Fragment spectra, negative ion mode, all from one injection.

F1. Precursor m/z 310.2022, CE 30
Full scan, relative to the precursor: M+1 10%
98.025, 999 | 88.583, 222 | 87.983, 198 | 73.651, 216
Likely formula C17H29NO4 ([M-H]-, ion C17H28NO4-). A better scan would help confirm this. Confidence 0.89. It comes off at 19.7 min.
Assigned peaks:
98.025: C4H4NO2-

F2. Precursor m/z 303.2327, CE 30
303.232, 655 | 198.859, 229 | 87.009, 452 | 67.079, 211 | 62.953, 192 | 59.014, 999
Tentative composition C20H31O2-. The spectrum may be mixed. It comes off at 19.7 min.

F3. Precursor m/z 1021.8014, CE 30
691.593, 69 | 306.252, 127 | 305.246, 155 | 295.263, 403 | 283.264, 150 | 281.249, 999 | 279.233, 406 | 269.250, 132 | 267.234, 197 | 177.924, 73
Likely formula C60H112NO9P ([M-H]-, ion C60H111NO9P-). The selected precursor is its M+1 isotope peak. Confidence 0.72. It comes off at 19.7 min.

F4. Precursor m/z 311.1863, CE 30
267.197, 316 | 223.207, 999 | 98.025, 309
Composition C17H27O5-; not identified further. A better scan would help confirm this. Confidence 0.92. The spectrum may be mixed. It comes off at 19.7 min.
Assigned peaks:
223.207: C15H27O- (loss of C2O4)
267.197: C16H27O3- (loss of CO2)

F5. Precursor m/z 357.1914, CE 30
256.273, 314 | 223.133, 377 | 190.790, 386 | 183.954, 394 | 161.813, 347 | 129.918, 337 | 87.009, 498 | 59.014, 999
Tentative composition C18H29O7-. Confidence 0.89. The spectrum may be mixed. It comes off at 19.7 min.
Assigned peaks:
59.014: C2H3O2-
87.009: C3H3O3-
223.133: C13H19O3-

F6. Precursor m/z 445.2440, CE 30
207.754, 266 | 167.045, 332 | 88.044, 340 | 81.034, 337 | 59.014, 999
Tentative composition C22H37O9-. A better scan would help confirm this. Confidence 0.89. The spectrum may be mixed. It comes off at 19.7 min.
Assigned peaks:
59.014: C2H3O2-
81.034: C5H5O-

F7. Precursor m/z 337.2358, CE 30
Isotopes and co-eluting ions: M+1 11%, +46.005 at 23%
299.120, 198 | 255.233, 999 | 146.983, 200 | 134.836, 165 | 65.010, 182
Tentative composition C18H34NaO4-. Another ion of the same compound would help confirm this. Confidence 0.69. It comes off at 19.7 min.
Assigned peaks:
255.233: C16H31O2- (loss of C2H3NaO2)

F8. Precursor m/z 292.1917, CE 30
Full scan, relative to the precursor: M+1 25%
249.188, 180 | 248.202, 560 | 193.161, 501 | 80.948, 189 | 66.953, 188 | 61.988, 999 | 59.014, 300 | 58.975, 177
Tentative composition C17H26NO3-. Another ion of the same compound would help confirm this. Confidence 0.85. It comes off at 19.7 min.
Assigned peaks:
59.014: C2H3O2-
248.202: C16H26NO- (loss of CO2)

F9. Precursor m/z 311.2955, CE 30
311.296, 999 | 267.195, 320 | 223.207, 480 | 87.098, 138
Likely formula C20H40O2 ([M-H]-, ion C20H39O2-). Confidence 0.74. The spectrum may be mixed. It comes off at 19.7 min.
Assigned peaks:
223.207: C15H27O- (loss of C5H12O)
311.296: C20H39O2- precursor

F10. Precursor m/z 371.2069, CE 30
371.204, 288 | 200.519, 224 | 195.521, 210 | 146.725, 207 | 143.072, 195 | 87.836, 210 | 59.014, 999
Composition C19H31O7-; not identified further. Confidence 0.97. The spectrum may be mixed. It comes off at 19.7 min.
Assigned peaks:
59.014: C2H3O2-
143.072: C7H11O3-
371.204: C19H31O7- precursor

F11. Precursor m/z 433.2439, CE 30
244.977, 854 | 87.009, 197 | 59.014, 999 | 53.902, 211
Tentative composition C21H37O9-. Another ion of the same compound would help confirm this. Confidence 0.89. The spectrum may be mixed. It comes off at 19.7 min.
Assigned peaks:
59.014: C2H3O2-
87.009: C3H3O3-

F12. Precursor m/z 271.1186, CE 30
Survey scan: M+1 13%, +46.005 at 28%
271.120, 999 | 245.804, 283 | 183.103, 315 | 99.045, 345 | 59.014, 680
Tentative composition C13H19O6-. Confidence 0.87. It comes off at 19.7 min.
Assigned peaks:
59.014: C2H3O2-
99.045: C5H7O2-
183.103: C10H15O3- (loss of C3H4O3)
271.120: C13H19O6- precursor

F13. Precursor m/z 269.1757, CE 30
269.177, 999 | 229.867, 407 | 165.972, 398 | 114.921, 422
Composition C15H25O4-; not identified further. A better scan would help confirm this. The spectrum may be mixed. It comes off at 19.7 min.

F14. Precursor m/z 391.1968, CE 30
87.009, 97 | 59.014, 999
Tentative composition C18H31O9-. A better scan would help confirm this. Confidence 0.82. The spectrum may be mixed. It comes off at 19.7 min.
Assigned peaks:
59.014: C2H3O2-
87.009: C3H3O3-

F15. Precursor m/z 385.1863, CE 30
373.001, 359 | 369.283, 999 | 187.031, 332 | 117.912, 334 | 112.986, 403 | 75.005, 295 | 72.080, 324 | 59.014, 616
Tentative composition C19H29O8-. Another ion of the same compound would help confirm this. Some main peaks are unassigned, so the spectrum may be mixed. The spectrum may be mixed. It comes off at 19.7 min.

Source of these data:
Species: Caenorhabditis elegans
Instrument: Thermo Orbitrap ID-X Tribrid
Preparation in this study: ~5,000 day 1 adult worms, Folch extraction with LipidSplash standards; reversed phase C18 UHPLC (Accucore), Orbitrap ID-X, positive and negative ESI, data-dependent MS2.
Time: day 1 adult
Material: whole worms (day 1 adults)
Medium: NGM plates with OP50, 51 mM NaCl
Method: negative mode lipidomics, C18
Genotype: wild type
Project: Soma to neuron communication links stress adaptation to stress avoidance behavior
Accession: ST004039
